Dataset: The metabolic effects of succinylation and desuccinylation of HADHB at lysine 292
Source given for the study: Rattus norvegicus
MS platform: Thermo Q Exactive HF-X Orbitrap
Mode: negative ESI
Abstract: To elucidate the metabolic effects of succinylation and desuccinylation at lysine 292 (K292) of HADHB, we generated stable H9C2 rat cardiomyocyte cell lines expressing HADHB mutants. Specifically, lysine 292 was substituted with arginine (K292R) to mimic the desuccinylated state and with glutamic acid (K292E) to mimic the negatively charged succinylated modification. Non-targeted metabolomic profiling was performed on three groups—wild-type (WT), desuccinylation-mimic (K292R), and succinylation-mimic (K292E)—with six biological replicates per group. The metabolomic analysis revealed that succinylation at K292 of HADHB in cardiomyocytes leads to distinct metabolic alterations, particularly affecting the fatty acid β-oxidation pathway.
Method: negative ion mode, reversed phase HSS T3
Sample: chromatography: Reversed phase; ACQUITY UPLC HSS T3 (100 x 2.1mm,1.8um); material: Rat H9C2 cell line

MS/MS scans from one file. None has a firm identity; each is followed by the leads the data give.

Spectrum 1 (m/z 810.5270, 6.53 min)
59.0126,139(C2H3O2-)  78.9577,999(O3P-)  96.9681,113(H2O4P-)  116.9270,63  140.0106,53(C2H7NO4P-)
143.0452,46  152.9946,674  196.0384,66  227.1991,64(C14H27O2-)  241.0116,92
253.2174,110  255.2321,202(C16H31O2-)  256.2375,53  281.2462,239(C18H33O2-)  282.2516,96
283.2626,782(C18H35O2-)  284.2674,169  285.2689,50  301.0107,62  303.2318,119(C20H31O2-)
315.2561,145  316.2568,128  395.3110,58  396.3170,83
Annotation?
Tentatively the lipid PE 38:5 (C43H76NO8P, [M+HCOO]-). Another ion of the same compound would help confirm this.

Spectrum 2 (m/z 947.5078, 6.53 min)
78.9576,999(O3P-)  96.9589,78  96.9689,129(H2O4P-)  109.0646,43(C7H9O-)  116.9270,241
140.0108,133(C6H4O4-•)  152.9944,373  196.0384,123  227.2028,70  241.0104,191(C6H10O8P-)
253.2174,131  254.2196,68  255.2278,93  281.2464,83(C18H33O2-)  283.2625,474(C18H35O2-)
284.2680,77  301.0107,111  466.3231,53
Identity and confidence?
Tentative composition C47H81O15P2-. Another ion of the same compound would help confirm this.

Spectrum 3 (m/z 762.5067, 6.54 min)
59.0126,175(C2H3O2-)  78.9577,999(O3P-)  83.0486,63  96.9681,101(H2O4P-)  109.0646,54(C7H9O-)
116.9270,45  122.9837,40(C2H4O4P-)  140.0102,120(C2H7NO4P-)  152.9943,316  157.1210,73
168.0426,194(C4H11NO4P-)  196.0354,72  239.2380,65  241.0116,55  253.2165,147(C16H29O2-)
255.2340,111  256.2375,42  269.1781,47  269.2113,191(C16H29O3-)  281.2485,135
282.2516,42  283.2642,185  301.0331,51  343.2307,49  436.2801,58(C21H43NO6P-)
Annotation?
Tentatively the lipid PE 38:6 (C43H74NO8P, [M-H]-).

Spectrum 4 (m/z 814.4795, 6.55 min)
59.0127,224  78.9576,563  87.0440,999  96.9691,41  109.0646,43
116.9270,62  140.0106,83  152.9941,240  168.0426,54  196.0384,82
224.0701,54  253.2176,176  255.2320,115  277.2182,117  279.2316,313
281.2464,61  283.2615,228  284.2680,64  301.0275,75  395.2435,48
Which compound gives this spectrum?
No annotation.

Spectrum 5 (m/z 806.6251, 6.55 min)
78.9578,324(O3P-)  152.9946,323  224.0698,55(C14H10NO2-)  253.2171,63  255.2320,525(C16H31O2-)
283.2623,999(C18H35O2-)  284.2681,82  313.2397,225(C21H31NO-•)
Best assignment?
Likely the lipid PC O-35:0 (C43H88NO7P, [M+HCOO]-).

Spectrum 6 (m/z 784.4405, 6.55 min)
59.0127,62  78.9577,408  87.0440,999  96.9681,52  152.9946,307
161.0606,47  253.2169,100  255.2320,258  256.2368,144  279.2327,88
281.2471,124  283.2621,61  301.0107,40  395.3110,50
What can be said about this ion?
Unknown.

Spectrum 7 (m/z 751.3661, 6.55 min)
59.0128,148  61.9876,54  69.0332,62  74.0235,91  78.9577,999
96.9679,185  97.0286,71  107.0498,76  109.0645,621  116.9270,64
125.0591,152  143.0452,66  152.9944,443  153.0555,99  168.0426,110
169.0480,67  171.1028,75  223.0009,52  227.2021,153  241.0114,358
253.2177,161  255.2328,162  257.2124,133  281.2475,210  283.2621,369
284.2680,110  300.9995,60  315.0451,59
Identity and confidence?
Unknown.

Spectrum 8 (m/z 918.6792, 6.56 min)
78.9578,142(O3P-)  152.9946,84  224.0699,85(C14H10NO2-)  283.2622,999(C18H35O2-)  284.2678,92
303.2316,63(C20H31O2-)  395.3107,716  396.3167,166  508.3358,190(C25H51NO7P-)
What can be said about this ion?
Tentative composition C50H97NO11P-.
